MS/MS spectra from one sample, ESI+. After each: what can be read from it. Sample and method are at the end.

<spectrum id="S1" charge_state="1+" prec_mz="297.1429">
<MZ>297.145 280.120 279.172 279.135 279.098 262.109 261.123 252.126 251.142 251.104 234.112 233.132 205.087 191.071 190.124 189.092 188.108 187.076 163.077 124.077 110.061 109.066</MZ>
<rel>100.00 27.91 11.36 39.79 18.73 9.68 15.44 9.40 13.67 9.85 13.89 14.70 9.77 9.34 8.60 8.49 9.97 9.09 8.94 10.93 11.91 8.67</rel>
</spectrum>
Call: Probably not a sample metabolite as such: calcium adduct ion, CaC9H27N3O3S+. It comes off at 2.6 min.

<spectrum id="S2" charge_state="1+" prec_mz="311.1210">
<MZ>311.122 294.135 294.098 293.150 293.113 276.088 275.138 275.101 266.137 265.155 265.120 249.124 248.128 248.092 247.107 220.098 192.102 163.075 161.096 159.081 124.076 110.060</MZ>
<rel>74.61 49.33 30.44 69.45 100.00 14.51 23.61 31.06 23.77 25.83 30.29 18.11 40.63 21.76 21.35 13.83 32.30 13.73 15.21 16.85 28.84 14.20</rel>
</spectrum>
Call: Precursor loses 2 H2O to 275.101, CH2O2 + H2O to 247.107. By mass alone: 124.076 C7H10NO+, 110.060 C6H8NO+. No formula scored well. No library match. It comes off at 2.6 min.

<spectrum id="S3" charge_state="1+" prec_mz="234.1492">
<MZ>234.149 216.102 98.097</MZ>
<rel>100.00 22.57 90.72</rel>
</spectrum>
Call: Ion formula probably C14H20NO2+. It comes off at 2.6 min.
Peaks:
  98.097: C6H12N+
  234.149: C14H20NO2+ precursor

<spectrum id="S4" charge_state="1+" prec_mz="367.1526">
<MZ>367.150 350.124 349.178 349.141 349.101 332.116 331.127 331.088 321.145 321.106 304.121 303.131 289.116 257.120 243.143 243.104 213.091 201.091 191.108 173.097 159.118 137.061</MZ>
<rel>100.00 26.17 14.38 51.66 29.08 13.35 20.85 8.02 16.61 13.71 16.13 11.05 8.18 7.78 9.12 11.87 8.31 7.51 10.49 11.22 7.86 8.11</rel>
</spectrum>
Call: Precursor loses H2O + NH3 to 332.116. By mass alone: 159.118 C12H15+, 137.061 C8H9O2+. No formula scored well. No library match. It comes off at 2.6 min.

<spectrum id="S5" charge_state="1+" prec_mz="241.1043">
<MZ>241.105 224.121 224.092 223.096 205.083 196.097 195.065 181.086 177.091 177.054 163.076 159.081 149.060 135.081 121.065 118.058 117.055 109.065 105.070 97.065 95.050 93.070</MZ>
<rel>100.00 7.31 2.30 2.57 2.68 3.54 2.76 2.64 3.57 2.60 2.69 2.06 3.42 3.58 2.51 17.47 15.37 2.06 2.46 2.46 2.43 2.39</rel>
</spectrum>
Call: Precursor loses 2 H2O to 205.083. By mass alone: 117.055 C5H9O3+, 105.070 C8H9+, 97.065 C6H9O+. No formula scored well. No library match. It comes off at 2.6 min.

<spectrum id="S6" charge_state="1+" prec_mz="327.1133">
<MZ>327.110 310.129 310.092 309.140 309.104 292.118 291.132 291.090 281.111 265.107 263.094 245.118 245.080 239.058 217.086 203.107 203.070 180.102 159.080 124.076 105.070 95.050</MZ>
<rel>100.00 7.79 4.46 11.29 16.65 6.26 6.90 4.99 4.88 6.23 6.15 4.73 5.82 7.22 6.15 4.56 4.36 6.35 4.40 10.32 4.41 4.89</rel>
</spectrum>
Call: Precursor loses H2O to 309.104. By mass alone: 124.076 C7H10NO+, 105.070 C8H9+, 95.050 C6H7O+. No formula scored well. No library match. It comes off at 2.6 min.

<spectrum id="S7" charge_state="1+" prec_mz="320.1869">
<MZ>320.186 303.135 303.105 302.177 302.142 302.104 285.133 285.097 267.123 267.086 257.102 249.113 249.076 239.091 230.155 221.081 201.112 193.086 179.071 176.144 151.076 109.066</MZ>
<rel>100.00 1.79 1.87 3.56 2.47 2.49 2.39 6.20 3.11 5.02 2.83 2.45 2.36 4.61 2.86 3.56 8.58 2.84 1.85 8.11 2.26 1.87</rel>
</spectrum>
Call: Precursor loses H2O to 302.177. By mass alone: 109.066 C7H9O+. No formula scored well. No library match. It comes off at 2.6 min.

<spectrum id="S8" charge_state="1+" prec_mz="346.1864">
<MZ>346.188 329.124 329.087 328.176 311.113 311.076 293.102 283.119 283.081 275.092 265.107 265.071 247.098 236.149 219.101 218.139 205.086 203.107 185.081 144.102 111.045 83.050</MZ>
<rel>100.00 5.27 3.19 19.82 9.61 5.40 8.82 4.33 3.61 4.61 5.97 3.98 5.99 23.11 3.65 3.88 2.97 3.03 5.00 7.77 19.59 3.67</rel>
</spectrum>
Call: Ion C16H28NO7+, likely [M+H]+ of C16H27NO7; structure open. It comes off at 2.7 min.
Peaks:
  83.050: C5H7O+
  111.045: C6H7O2+
  144.102: C7H14NO2+
  185.081: C9H13O4+
  203.107: C13H15O2+
  218.139: C10H20NO4+
  236.149: C10H22NO5+
  247.098: C14H15O4+ loss of C2H13NO3
  283.119: C14H19O6+ loss of C2H9NO
  328.176: C16H26NO6+ loss of H2O
  346.188: C16H28NO7+ precursor

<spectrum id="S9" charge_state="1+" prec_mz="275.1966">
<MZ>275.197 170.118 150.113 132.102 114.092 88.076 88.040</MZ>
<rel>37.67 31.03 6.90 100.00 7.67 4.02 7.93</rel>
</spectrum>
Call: [M+H]+ of C13H26N2O4; best candidate, uncertain: 2-[bis(2-hydroxyethyl)amino]ethyl N-cyclohexylcarbamate, O=C(NC1CCCCC1)OCCN(CCO)CCO. It comes off at 2.7 min.
Ranked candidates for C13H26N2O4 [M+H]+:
  2-[bis(2-hydroxyethyl)amino]ethyl N-cyclohexylcarbamate, O=C(NC1CCCCC1)OCCN(CCO)CCO, p=0.68
  not listed, p=0.32
Peaks:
  88.040: C3H6NO2+
  88.076: C4H10NO+
  114.092: C6H12NO+
  132.102: C6H14NO2+
  150.113: C6H16NO3+
  170.118: C9H16NO2+
  275.197: C13H27N2O4+ precursor

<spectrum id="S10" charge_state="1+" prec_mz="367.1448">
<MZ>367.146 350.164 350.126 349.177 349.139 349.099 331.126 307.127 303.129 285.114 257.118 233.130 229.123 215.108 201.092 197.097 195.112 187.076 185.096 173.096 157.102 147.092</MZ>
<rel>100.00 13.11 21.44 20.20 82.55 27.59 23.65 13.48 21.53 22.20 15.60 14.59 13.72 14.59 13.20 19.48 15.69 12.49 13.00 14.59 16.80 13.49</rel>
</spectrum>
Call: Ion formula probably C21H20FN2O3+. A better scan would help confirm this. It comes off at 2.7 min.
Peaks:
  147.092: C9H11N2+
  157.102: C12H13+
  173.096: C12H13O+
  185.096: C13H13O+
  187.076: C12H11O2+
  197.097: C14H13O+
  215.108: C14H15O2+
  229.123: C15H17O2+
  257.118: C16H17O3+
  303.129: C17H18FNO3+•
  331.126: C21H16FN2O+ loss of 2 H2O
  367.146: C21H20FN2O3+ precursor

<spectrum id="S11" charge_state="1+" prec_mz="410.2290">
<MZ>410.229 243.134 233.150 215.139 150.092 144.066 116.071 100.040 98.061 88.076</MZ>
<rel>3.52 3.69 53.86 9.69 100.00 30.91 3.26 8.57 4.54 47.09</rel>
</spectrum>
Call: Ion formula probably C20H32N3O6+. This ion alone may not settle the call. It comes off at 2.7 min.
Peaks:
  88.076: C4H10NO+
  98.061: C5H8NO+
  100.040: C4H6NO2+
  144.066: C6H10NO3+
  150.092: C9H12NO+
  215.139: C10H19N2O3+
  233.150: C10H21N2O4+
  410.229: C20H32N3O6+ precursor

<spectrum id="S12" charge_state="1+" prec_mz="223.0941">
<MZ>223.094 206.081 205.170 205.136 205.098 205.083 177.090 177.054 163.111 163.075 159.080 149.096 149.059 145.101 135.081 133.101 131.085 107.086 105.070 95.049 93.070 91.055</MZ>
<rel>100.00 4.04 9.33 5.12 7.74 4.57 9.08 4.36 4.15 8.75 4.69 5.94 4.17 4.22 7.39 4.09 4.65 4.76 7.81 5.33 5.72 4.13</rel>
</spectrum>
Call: Ion formula probably C10H16NaO4+. It comes off at 2.7 min.
Peaks:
  91.055: C7H7+
  93.070: C7H9+
  95.049: C6H7O+
  105.070: C8H9+
  107.086: C8H11+
  131.085: C10H11+ loss of H5NaO4
  135.081: C9H11O+ loss of CH5NaO3
  149.059: C9H9O2+ loss of CH7NaO2
  149.096: C10H13O+ loss of H3NaO3
  163.075: C10H11O2+ loss of H5NaO2
  177.090: C9H14NaO2+ loss of CH2O2
  205.083: C10H14NaO3+ loss of H2O
  223.094: C10H16NaO4+ precursor

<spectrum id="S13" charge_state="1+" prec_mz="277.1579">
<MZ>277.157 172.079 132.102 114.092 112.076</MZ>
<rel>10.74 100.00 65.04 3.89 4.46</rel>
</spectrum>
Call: Candidate ion formulas, none certain: C12H25N2O3S+, score 0.76. The first would be C12H24N2O3S as [M+H]+. If C12H25N2O3S+: main product ions: 172.079 C8H14NOS+, 132.102 C6H14NO2+, 112.076 C6H10NO+. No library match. It comes off at 2.7 min.

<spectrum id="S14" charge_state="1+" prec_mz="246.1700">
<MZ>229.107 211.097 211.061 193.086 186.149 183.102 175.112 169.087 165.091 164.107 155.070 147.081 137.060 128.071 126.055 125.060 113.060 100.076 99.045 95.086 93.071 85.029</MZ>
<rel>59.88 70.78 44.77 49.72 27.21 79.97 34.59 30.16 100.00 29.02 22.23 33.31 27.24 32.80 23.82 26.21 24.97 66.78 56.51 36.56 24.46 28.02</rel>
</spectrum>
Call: Ion formula probably C12H24NO4+. It comes off at 2.8 min.
Peaks:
  85.029: C4H5O2+
  93.071: C7H9+
  95.086: C7H11+
  99.045: C5H7O2+
  100.076: C5H10NO+
  113.060: C6H9O2+
  125.060: C7H9O2+
  126.055: C6H8NO2+
  128.071: C6H10NO2+
  147.081: C10H11O+ loss of C2H13NO3
  164.107: C10H14NO+ loss of C2H10O3
  165.091: C10H13O2+ loss of C2H11NO2
  169.087: C9H13O3+ loss of C3H11NO
  175.112: C12H15O+ loss of H9NO3
  183.102: C10H15O3+ loss of C2H9NO
  186.149: C10H20NO2+ loss of C2H4O2

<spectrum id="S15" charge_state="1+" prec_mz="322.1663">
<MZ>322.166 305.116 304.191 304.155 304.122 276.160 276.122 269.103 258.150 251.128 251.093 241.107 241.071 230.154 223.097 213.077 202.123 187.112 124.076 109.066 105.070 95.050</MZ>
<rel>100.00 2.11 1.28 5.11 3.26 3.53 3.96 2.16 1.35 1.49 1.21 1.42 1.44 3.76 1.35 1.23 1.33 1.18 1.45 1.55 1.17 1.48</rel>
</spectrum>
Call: Ion formula probably C17H24NO5+. It comes off at 2.8 min.
Peaks:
  95.050: C6H7O+
  105.070: C8H9+
  109.066: C7H9O+
  124.076: C7H10NO+
  187.112: C13H15O+
  202.123: C13H16NO+
  213.077: C10H13O5+
  223.097: C12H15O4+ loss of C5H9NO
  241.107: C12H17O5+ loss of C5H7N
  251.093: C13H15O5+ loss of C4H9N
  251.128: C14H19O4+ loss of C3H5NO
  258.150: C16H20NO2+ loss of CH2O2 + H2O
  276.160: C16H22NO3+ loss of CH2O2
  304.155: C17H22NO4+ loss of H2O
  322.166: C17H24NO5+ precursor

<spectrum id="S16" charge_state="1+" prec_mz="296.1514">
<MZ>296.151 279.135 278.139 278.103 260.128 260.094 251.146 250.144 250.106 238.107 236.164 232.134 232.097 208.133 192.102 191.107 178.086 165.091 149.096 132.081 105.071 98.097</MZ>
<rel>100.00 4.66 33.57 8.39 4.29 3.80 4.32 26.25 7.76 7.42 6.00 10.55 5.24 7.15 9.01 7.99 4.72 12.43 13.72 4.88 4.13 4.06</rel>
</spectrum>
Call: By mass alone: 132.081 C9H10N+, 105.071 C8H9+, 98.097 C6H12N+. No formula scored well. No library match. It comes off at 2.8 min.

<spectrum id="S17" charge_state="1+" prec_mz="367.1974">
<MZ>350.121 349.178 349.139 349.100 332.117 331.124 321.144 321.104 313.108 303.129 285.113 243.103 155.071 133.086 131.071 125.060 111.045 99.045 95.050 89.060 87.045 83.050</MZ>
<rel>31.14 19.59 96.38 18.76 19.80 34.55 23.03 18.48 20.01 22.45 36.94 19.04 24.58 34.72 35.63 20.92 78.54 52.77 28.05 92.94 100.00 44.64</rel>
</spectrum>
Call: By mass alone: 155.071 C8H11O3+, 133.086 C6H13O3+, 131.071 C6H11O3+, 125.060 C7H9O2+, 111.045 C6H7O2+, 99.045 C5H7O2+, 95.050 C6H7O+, 89.060 C4H9O2+, 87.045 C4H7O2+, 83.050 C5H7O+. Often a marker: 133.086 (polyethylene glycol unit), 89.060 (polyethylene glycol unit); isomers are possible. No formula scored well. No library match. It comes off at 2.8 min.

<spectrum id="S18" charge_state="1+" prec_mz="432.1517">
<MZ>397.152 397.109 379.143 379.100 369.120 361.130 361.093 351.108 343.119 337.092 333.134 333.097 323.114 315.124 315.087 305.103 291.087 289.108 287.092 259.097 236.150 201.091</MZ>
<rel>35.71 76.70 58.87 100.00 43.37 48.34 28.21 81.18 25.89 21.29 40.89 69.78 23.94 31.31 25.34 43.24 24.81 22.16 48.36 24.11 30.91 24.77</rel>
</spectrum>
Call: Ion formula C18H26NO11+; adduct and structure open. It comes off at 2.8 min.
Peaks:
  201.091: C13H13O2+
  236.150: C10H22NO5+
  259.097: C15H15O4+
  287.092: C16H15O5+
  289.108: C16H17O5+
  291.087: C15H15O6+
  305.103: C16H17O6+
  315.087: C17H15O6+
  323.114: C16H19O7+
  333.097: C17H17O7+ loss of CH9NO4
  351.108: C17H19O8+ loss of CH7NO3
  361.093: C18H17O8+ loss of H9NO3
  369.120: C17H21O9+ loss of CH5NO2

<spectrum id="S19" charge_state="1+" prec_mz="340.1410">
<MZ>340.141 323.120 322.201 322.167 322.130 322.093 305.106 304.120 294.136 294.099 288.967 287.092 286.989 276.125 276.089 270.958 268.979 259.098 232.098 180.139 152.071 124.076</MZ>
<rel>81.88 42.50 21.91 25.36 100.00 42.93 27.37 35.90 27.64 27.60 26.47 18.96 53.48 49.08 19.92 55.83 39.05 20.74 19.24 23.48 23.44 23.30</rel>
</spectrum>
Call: Ion formula probably C17H18N5O3+. It comes off at 2.8 min.
Peaks:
  124.076: C7H10NO+
  152.071: C8H10NO2+
  232.098: C13H14NO3+
  259.098: C16H11N4+ loss of CH7NO3
  276.089: C15H10N5O+ loss of C2H8O2
  276.125: C16H14N5+ loss of CH2O2 + H2O
  294.099: C15H12N5O2+ loss of C2H6O
  294.136: C16H16N5O+ loss of CH2O2
  304.120: C17H14N5O+ loss of 2 H2O
  322.130: C17H16N5O2+ loss of H2O
  340.141: C17H18N5O3+ precursor

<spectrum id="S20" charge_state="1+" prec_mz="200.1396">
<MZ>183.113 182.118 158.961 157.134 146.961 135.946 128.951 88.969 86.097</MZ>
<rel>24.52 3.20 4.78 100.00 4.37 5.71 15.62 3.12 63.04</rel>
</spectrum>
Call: Tentatively (1-oxo-1-piperidin-1-ylpropan-2-yl)urea, CC(NC(N)=O)C(=O)N1CCCCC1 or a related isomer (C9H17N3O2, [M+H]+). Class: Carboxylic acids and derivatives. It comes off at 2.8 min.
Ranked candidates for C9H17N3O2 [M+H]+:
  (1-oxo-1-piperidin-1-ylpropan-2-yl)urea, CC(NC(N)=O)C(=O)N1CCCCC1, p=0.36
  not listed, p=0.64
Peaks:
  86.097: C5H12N+
  157.134: C8H17N2O+ loss of HNCO
  183.113: C9H15N2O2+ loss of NH3

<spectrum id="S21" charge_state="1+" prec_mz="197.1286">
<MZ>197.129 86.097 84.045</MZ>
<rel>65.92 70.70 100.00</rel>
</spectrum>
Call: [M+H]+ of C10H16N2O2; best candidate, uncertain: Fasoracetam, O=C1CCC(C(=O)N2CCCCC2)N1. Class: Carboxylic acids and derivatives. It comes off at 2.9 min.
Ranked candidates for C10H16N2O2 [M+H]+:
  Fasoracetam, O=C1CCC(C(=O)N2CCCCC2)N1, p=0.58
  not listed, p=0.42
Peaks:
  84.045: C4H6NO+
  86.097: C5H12N+
  197.129: C10H17N2O2+ precursor

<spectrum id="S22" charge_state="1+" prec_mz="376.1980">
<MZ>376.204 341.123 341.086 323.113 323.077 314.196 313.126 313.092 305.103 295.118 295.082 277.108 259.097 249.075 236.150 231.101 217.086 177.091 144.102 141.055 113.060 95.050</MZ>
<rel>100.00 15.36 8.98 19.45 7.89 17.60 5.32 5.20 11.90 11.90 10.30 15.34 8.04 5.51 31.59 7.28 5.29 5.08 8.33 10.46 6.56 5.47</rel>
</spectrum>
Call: By mass alone: 113.060 C6H9O2+, 95.050 C6H7O+. No formula scored well. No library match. It comes off at 2.9 min.

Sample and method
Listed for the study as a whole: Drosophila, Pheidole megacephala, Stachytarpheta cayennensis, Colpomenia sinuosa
Mass spectrometer: Q Exactive
This injection: method: C18 reverse phase, positive mode, Q Exactive; extract: methanol (100%); latitude and longitude as deposited: 21.64 N, 158.07 W; material: seawater dissolved organic matter
Project: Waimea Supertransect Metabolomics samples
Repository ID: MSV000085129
